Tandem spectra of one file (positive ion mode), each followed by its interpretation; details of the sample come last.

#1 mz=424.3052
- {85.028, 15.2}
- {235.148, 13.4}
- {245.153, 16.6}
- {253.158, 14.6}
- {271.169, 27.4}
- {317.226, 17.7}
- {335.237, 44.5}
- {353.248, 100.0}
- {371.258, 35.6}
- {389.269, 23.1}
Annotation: Tentatively 7-Ketodeoxycholic acid, CC(CCC(=O)O)C1CCC2C3C(=O)CC4CC(O)CCC4(C)C3CC(O)C12C (C24H38O5, [M+NH4]+). Class: Steroids and steroid derivatives. RT = 4.6 min.
Structure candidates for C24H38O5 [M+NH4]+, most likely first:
- 7-Ketodeoxycholic acid, CC(CCC(=O)O)C1CCC2C3C(=O)CC4CC(O)CCC4(C)C3CC(O)C12C (66%)
- none of these (34%)
Peaks:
- 85.028 = C4H5O2+
- 335.237 = C24H31O+ loss of H11NO4
- 353.248 = C24H33O2+ loss of H9NO3
- 371.258 = C24H35O3+ loss of 2 H2O + NH3
- 389.269 = C24H37O4+ loss of H2O + NH3

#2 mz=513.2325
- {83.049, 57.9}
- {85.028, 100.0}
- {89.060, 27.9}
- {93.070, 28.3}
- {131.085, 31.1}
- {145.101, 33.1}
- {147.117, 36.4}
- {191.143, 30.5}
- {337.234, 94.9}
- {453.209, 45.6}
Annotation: Low-mass fragments fit 147.117 C11H15+, 145.101 C11H13+, 131.085 C10H11+, 93.070 C7H9+, 89.060 C4H9O2+, 85.028 C4H5O2+, 83.049 C5H7O+. RT = 4.7 min

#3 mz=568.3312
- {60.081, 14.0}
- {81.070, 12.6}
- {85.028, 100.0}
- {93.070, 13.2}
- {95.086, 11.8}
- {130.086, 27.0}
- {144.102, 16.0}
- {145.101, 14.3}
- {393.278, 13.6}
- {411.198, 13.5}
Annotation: Ion formula probably C30H50NO7S+. This scan alone may not settle the call. RT = 4.6 min.
Peaks:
- 60.081 = C3H10N+
- 81.070 = C6H9+
- 85.028 = C4H5O2+
- 93.070 = C7H9+
- 95.086 = C7H11+
- 130.086 = C6H12NO2+
- 144.102 = C7H14NO2+
- 145.101 = C11H13+
- 393.278 = C27H37O2+ loss of C3H13NO5S

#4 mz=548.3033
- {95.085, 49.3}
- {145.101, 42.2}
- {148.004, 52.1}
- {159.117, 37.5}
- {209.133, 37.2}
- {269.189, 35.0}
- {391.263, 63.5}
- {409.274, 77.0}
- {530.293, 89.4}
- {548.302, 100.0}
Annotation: Ion formula probably C30H46NO6S+. RT = 4.7 min.
Peaks:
- 95.085 = C7H11+
- 145.101 = C11H13+
- 159.117 = C12H15+
- 209.133 = C16H17+
- 269.189 = C19H25O+
- 391.263 = C27H35O2+ loss of C3H11NO4S
- 409.274 = C27H37O3+ loss of C3H9NO3S
- 530.293 = C30H44NO5S+ loss of H2O
- 548.302 = precursor

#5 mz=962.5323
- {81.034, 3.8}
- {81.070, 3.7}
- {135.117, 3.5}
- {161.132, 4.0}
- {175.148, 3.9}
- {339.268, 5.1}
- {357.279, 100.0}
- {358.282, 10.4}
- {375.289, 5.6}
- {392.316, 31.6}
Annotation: Tentatively CC(CCC(=O)O)C1CCC2C3CCC4CC(OS(=O)(=O)O)CCC4(C)C3CC(O)C12C or a related isomer (C24H40O7S, [2M+NH4]+). Another ion of the same compound would help confirm this. RT = 4.6 min.
Peaks:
- 339.268 = C24H35O+
- 357.279 = C24H37O2+
- 375.289 = C24H39O3+
- 392.316 = C24H42NO3+

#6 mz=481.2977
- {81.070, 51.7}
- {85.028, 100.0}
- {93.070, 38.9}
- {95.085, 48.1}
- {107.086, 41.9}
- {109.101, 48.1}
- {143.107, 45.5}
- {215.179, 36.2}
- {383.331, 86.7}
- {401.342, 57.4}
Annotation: Likely formula C27H48O7S ([M+H-2H2O]+, ion C27H45O5S+). Class: Steroids and steroid derivatives. This scan alone may not settle the call. RT = 4.8 min.
Peaks:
- 81.070 = C6H9+
- 85.028 = C4H5O2+
- 93.070 = C7H9+
- 95.085 = C7H11+
- 107.086 = C8H11+
- 109.101 = C8H13+
- 143.107 = C8H15O2+
- 215.179 = C16H23+
- 383.331 = C27H43O+ loss of H2O4S
- 401.342 = C27H45O2+ loss of SO3

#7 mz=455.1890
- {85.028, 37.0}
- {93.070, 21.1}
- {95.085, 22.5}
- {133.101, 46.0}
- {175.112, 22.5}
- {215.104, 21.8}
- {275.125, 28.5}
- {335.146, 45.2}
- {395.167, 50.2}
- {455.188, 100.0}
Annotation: Likely formula C20H32O10 ([M+Na]+, ion C20H32NaO10+). RT = 4.5 min.
Structure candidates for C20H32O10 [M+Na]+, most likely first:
- 5,6,7,8-tetraacetyloxydodecanoic acid, CCCCC(OC(C)=O)C(OC(C)=O)C(OC(C)=O)C(CCCC(=O)O)OC(C)=O (20%)
- none of these (80%)
Peaks:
- 85.028 = C4H5O2+
- 93.070 = C7H9+
- 95.085 = C7H11+
- 175.112 = C12H15O+
- 215.104 = C12H16NaO2+
- 275.125 = C14H20NaO4+ loss of C6H12O6
- 335.146 = C16H24NaO6+ loss of C4H8O4
- 395.167 = C18H28NaO8+ loss of C2H4O2
- 455.188 = precursor

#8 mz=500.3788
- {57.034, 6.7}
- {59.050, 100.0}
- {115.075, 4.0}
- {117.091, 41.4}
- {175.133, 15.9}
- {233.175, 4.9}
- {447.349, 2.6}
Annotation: [M+NH4]+ of C24H50O9, probably PPG (8), CC(O)COC(C)COC(C)COC(C)COC(C)COC(C)COC(C)COC(C)CO. Class: Organooxygen compounds. RT = 4.6 min.
Structure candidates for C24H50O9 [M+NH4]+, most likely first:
- PPG (8), CC(O)COC(C)COC(C)COC(C)COC(C)COC(C)COC(C)COC(C)CO (72%)
- CC(O)COC(C)COC(C)COC(C)COCC(C)OCC(C)OCC(C)OCC(C)O (6%)
- none of these (22%)
Peaks:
- 57.034 = C3H5O+
- 59.050 = C3H7O+
- 115.075 = C6H11O2+
- 117.091 = C6H13O2+
- 175.133 = C9H19O3+
- 233.175 = C12H25O4+

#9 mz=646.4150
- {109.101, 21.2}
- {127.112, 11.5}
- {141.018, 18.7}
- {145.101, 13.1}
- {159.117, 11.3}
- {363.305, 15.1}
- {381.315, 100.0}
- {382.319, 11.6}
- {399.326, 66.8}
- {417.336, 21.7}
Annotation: Likely formula C33H56O11 ([M+NH4]+, ion C33H60NO11+). RT = 4.6 min

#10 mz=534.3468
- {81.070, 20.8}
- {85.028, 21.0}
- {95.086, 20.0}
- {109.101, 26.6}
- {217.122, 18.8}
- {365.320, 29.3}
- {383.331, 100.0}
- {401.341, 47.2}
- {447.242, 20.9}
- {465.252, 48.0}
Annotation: Ion formula probably C27H52NO7S+. This scan alone may not settle the call. RT = 4.8 min.
Peaks:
- 81.070 = C6H9+
- 85.028 = C4H5O2+
- 95.086 = C7H11+
- 109.101 = C8H13+
- 217.122 = C14H17O2+
- 447.242 = C22H39O7S+ loss of C5H13N

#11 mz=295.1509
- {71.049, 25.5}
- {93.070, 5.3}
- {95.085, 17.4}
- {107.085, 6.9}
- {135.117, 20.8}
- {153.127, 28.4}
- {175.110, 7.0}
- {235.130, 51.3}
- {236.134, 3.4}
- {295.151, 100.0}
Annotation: Likely formula C14H24O5 ([M+Na]+, ion C14H24NaO5+). This scan alone may not settle the call. RT = 4.5 min.
Peaks:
- 71.049 = C4H7O+
- 93.070 = C7H9+
- 95.085 = C7H11+
- 107.085 = C8H11+ loss of C6H13NaO5
- 135.117 = C10H15+ loss of C4H9NaO5
- 153.127 = C10H17O+ loss of C4H7NaO4
- 175.110 = C10H16NaO+ loss of C4H8O4
- 235.130 = C12H20NaO3+ loss of C2H4O2
- 295.151 = precursor

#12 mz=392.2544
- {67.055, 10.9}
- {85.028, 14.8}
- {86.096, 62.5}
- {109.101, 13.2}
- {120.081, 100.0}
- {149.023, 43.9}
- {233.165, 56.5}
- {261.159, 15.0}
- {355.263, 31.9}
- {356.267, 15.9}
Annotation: Likely formula C21H33N3O4 ([M+H]+, ion C21H34N3O4+). Class: Polypeptides. RT = 4.5 min.
Structure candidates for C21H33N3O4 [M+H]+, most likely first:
- Phe-Leu-Ile, CCC(C)C(NC(=O)C(CC(C)C)NC(=O)C(N)Cc1ccccc1)C(=O)O (4%)
- Phe-Ile-Leu, CCC(C)C(NC(=O)C(N)Cc1ccccc1)C(=O)NC(CC(C)C)C(=O)O (4%)
- Ile-Phe-Ile, CCC(C)C(N)C(=O)NC(Cc1ccccc1)C(=O)NC(C(=O)O)C(C)CC (4%)
- Leu-Phe-Leu, CC(C)CC(N)C(=O)NC(Cc1ccccc1)C(=O)NC(CC(C)C)C(=O)O (4%)
- none of these (84%)
Peaks:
- 67.055 = C5H7+
- 85.028 = C4H5O2+
- 86.096 = C5H12N+
- 109.101 = C8H13+
- 120.081 = C8H10N+
- 149.023 = C8H5O3+
- 233.165 = C14H21N2O+ loss of C7H13NO3
- 261.159 = C15H21N2O2+ loss of C6H13NO2

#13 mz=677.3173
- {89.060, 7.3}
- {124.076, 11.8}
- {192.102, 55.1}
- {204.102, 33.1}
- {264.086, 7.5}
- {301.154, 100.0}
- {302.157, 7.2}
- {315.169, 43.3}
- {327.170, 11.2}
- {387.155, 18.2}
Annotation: Low-mass fragments fit 124.076 C7H10NO+, 89.060 C4H9O2+. RT = 4.7 min

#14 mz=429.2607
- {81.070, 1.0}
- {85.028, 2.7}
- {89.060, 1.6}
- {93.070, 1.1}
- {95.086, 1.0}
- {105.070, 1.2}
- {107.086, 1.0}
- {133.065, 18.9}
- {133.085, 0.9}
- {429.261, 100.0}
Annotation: Ion formula probably C24H38NaO5+. RT = 4.6 min.
Peaks:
- 81.070 = C6H9+
- 85.028 = C4H5O2+
- 93.070 = C7H9+
- 95.086 = C7H11+
- 105.070 = C8H9+
- 107.086 = C8H11+
- 133.065 = C9H9O+
- 429.261 = precursor

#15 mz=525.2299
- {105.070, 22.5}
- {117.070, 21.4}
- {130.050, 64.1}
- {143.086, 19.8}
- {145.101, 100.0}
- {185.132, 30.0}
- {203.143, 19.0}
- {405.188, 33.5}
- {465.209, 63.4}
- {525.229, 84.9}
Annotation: Likely formula C24H38O11 ([M+Na]+, ion C24H38NaO11+). RT = 4.8 min.
Peaks:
- 105.070 = C8H9+
- 117.070 = C9H9+
- 143.086 = C11H11+
- 145.101 = C11H13+
- 185.132 = C14H17+
- 203.143 = C14H19O+
- 405.188 = C20H30NaO7+ loss of C4H8O4
- 465.209 = C22H34NaO9+ loss of C2H4O2
- 525.229 = precursor

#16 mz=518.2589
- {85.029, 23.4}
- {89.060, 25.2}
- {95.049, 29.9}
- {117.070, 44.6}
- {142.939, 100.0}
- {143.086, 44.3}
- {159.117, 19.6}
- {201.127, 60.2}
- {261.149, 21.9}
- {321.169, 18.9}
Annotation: Likely formula C24H36O11 ([M+NH4]+, ion C24H40NO11+). RT = 4.7 min.
Peaks:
- 85.029 = C4H5O2+
- 89.060 = C4H9O2+
- 95.049 = C6H7O+
- 117.070 = C9H9+
- 143.086 = C11H11+
- 159.117 = C12H15+
- 201.127 = C14H17O+
- 261.149 = C16H21O3+
- 321.169 = C18H25O5+ loss of C6H15NO6

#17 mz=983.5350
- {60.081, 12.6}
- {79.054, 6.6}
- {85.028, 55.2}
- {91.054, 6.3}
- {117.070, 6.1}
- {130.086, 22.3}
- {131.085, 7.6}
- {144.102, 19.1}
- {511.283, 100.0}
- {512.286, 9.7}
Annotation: Low-mass fragments fit 144.102 C7H14NO2+, 131.085 C10H11+, 130.086 C6H12NO2+, 117.070 C9H9+, 91.054 C7H7+, 85.028 C4H5O2+, 79.054 C6H7+, 60.081 C3H10N+. RT = 4.6 min

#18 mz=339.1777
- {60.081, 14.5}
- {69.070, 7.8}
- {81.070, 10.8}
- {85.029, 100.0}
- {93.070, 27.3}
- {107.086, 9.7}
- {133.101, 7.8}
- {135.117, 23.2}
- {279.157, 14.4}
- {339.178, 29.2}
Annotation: Ion formula probably C16H28NaO6+. RT = 4.7 min.
Peaks:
- 69.070 = C5H9+
- 81.070 = C6H9+
- 85.029 = C4H5O2+
- 93.070 = C7H9+
- 107.086 = C8H11+
- 135.117 = C10H15+
- 279.157 = C14H24NaO4+ loss of C2H4O2
- 339.178 = precursor

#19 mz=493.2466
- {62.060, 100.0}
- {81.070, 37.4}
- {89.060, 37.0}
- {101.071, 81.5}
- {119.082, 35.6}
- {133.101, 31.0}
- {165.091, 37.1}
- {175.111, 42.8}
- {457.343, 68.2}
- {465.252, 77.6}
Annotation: Losses from the precursor: CO to 465.252. Low-mass fragments fit 101.071 C4H9N2O+, 89.060 C4H9O2+, 81.070 C6H9+, 62.060 C2H8NO+. RT = 4.8 min

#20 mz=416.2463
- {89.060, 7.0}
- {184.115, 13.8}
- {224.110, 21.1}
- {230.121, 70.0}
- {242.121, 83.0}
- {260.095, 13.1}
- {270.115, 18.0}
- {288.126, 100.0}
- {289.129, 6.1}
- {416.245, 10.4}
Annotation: Tentative formulas, best first: C21H38NO5S+ 0.74. Top candidate: [M+H]+ of C21H37NO5S. If C21H38NO5S+: peaks explained: 288.126 C13H22NO4S+, 270.115 C13H20NO3S+, 260.095 C11H18NO4S+, 242.121 C12H20NO2S+, 230.121 C11H20NO2S+, 224.110 C12H18NOS+, 184.115 C10H18NS+. RT = 4.8 min

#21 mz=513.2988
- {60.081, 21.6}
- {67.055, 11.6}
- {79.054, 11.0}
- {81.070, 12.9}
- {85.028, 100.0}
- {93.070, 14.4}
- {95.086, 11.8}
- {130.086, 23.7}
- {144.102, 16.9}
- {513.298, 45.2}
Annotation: Tentative formulas, best first: C26H45N2O6S+ 0.51. If C26H45N2O6S+: peaks explained: 144.102 C7H14NO2+, 130.086 C6H12NO2+, 95.086 C7H11+, 93.070 C7H9+, 85.028 C4H5O2+, 81.070 C6H9+, 79.054 C6H7+, 67.055 C5H7+, 60.081 C3H10N+. RT = 4.5 min

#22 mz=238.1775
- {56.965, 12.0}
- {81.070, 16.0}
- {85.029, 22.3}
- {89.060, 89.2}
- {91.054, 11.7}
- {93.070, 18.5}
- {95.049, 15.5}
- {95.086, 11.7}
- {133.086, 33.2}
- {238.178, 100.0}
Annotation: Likely formula C12H25NO2 ([M+Na]+, ion C12H25NNaO2+). Another ion of the same compound would help confirm this. RT = 4.7 min.
Peaks:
- 81.070 = C6H9+ loss of C6H16NNaO2
- 85.029 = C4H5O2+ loss of C8H20NNa
- 91.054 = C7H7+ loss of C5H18NNaO2
- 93.070 = C7H9+ loss of C5H16NNaO2
- 95.049 = C6H7O+ loss of C6H18NNaO
- 95.086 = C7H11+ loss of C5H14NNaO2
- 238.178 = precursor

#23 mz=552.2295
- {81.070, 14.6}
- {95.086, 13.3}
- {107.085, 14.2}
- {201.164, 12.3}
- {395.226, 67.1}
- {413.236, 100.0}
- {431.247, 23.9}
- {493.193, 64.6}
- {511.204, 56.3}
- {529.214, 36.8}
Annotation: Low-mass fragments fit 107.085 C8H11+, 95.086 C7H11+, 81.070 C6H9+. Tentative formulas, best first: C23H38NO14+ 0.49. RT = 4.5 min

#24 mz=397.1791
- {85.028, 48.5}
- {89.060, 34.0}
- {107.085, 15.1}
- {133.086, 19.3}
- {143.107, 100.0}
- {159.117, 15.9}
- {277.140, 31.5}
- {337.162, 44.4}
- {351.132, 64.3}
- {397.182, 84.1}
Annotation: Low-mass fragments fit 159.117 C12H15+, 143.107 C8H15O2+, 107.085 C8H11+, 89.060 C4H9O2+, 85.028 C4H5O2+. RT = 4.7 min

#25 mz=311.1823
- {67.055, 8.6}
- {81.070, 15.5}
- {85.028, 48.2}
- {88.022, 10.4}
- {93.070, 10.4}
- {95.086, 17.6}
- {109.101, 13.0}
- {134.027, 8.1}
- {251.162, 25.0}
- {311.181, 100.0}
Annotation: Losses from the precursor: C2H4O2 to 251.162. Low-mass fragments fit 109.101 C8H13+, 95.086 C7H11+, 93.070 C7H9+, 85.028 C4H5O2+, 81.070 C6H9+, 67.055 C5H7+. RT = 4.8 min

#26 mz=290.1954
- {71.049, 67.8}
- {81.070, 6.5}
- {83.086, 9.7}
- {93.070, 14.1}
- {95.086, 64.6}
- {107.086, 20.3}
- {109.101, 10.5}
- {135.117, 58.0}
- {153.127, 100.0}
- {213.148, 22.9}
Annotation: Likely formula C14H24O5 ([M+NH4]+, ion C14H28NO5+). RT = 4.5 min.
Peaks:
- 71.049 = C4H7O+
- 81.070 = C6H9+
- 83.086 = C6H11+
- 93.070 = C7H9+ loss of C7H19NO5
- 95.086 = C7H11+ loss of C7H17NO5
- 107.086 = C8H11+ loss of C6H17NO5
- 109.101 = C8H13+ loss of C6H15NO5
- 135.117 = C10H15+ loss of C4H13NO5
- 153.127 = C10H17O+ loss of C4H11NO4
- 213.148 = C12H21O3+ loss of C2H7NO2

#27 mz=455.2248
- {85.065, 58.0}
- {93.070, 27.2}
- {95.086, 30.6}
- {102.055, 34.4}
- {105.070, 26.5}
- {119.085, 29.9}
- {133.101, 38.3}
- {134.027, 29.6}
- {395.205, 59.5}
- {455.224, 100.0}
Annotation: Likely formula C21H36O9 ([M+Na]+, ion C21H36NaO9+). RT = 4.8 min.
Peaks:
- 85.065 = C5H9O+
- 93.070 = C7H9+
- 95.086 = C7H11+
- 105.070 = C8H9+
- 119.085 = C9H11+
- 455.224 = precursor

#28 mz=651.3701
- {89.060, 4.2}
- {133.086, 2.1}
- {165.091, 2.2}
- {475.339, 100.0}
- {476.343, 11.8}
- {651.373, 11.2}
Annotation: Likely formula C33H56O11 ([M+Na]+, ion C33H56NaO11+). Class: Steroids and steroid derivatives. RT = 4.7 min.
Peaks:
- 89.060 = C4H9O2+
- 475.339 = C27H48NaO5+ loss of C6H8O6
- 651.373 = precursor

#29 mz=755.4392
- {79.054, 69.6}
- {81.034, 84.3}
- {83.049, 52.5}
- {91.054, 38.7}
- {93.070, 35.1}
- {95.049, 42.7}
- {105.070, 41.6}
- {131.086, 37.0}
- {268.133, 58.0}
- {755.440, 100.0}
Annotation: Likely formula C34H68O16 ([M+Na]+, ion C34H68NaO16+). Another ion of the same compound would help confirm this. RT = 4.7 min.
Peaks:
- 79.054 = C6H7+
- 81.034 = C5H5O+
- 83.049 = C5H7O+
- 91.054 = C7H7+
- 93.070 = C7H9+
- 95.049 = C6H7O+
- 105.070 = C8H9+
- 131.086 = C10H11+
- 755.440 = precursor

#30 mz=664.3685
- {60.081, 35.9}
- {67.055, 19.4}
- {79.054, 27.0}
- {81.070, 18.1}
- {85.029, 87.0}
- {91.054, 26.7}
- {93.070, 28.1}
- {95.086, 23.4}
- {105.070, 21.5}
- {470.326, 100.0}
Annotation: Ion formula probably C35H54NO11+. RT = 4.8 min.
Peaks:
- 60.081 = C3H10N+
- 67.055 = C5H7+
- 79.054 = C6H7+
- 81.070 = C6H9+
- 85.029 = C4H5O2+
- 91.054 = C7H7+
- 93.070 = C7H9+
- 95.086 = C7H11+
- 105.070 = C8H9+
- 470.326 = C29H44NO4+ loss of C6H10O7

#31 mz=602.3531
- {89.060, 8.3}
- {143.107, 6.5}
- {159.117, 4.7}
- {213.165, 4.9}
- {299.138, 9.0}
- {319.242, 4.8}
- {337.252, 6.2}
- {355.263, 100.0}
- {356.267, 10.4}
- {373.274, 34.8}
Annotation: Composition C30H52NO11+; not identified further. Much of the strong signal is not assigned to this ion. RT = 4.5 min

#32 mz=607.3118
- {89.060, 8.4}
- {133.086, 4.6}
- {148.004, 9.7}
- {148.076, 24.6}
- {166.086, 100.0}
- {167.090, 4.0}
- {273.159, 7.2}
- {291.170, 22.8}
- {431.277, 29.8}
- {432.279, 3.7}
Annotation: Ion formula probably C33H43N4O7+. Class: Tetrapyrroles and derivatives. RT = 4.5 min.
Peaks:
- 148.076 = C9H10NO+
- 166.086 = C9H12NO2+
- 273.159 = C16H21N2O2+
- 291.170 = C16H23N2O3+

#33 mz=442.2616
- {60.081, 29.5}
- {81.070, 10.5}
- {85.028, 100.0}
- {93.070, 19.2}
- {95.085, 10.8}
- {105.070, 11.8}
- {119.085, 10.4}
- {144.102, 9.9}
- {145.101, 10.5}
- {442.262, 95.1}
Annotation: Tentative formulas, best first: C23H40NO5S+ 0.87. Top candidate: [M+H]+ of C23H39NO5S. If C23H40NO5S+: fragments: 145.101 C11H13+, 144.102 C7H14NO2+, 119.085 C9H11+, 105.070 C8H9+, 95.085 C7H11+, 93.070 C7H9+, 85.028 C4H5O2+, 81.070 C6H9+, 60.081 C3H10N+. RT = 4.6 min

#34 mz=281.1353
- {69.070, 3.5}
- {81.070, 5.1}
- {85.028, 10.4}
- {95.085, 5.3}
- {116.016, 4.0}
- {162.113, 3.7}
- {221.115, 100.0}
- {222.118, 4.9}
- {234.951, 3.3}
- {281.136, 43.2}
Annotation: Ion formula probably C13H22NaO5+. RT = 4.7 min.
Peaks:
- 81.070 = C6H9+
- 85.028 = C4H5O2+ loss of C9H17NaO3
- 95.085 = C7H11+ loss of C6H11NaO5
- 221.115 = C11H18NaO3+ loss of C2H4O2
- 281.136 = precursor

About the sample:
Species: Homo sapiens
Acquired on: Q Exactive
Study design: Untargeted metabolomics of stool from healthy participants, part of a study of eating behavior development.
Extract: ethanol-water (9:1)
Method: C18 RP-UHPLC, Q Exactive, positive mode
Material: stool
Clinical group: healthy
Dataset: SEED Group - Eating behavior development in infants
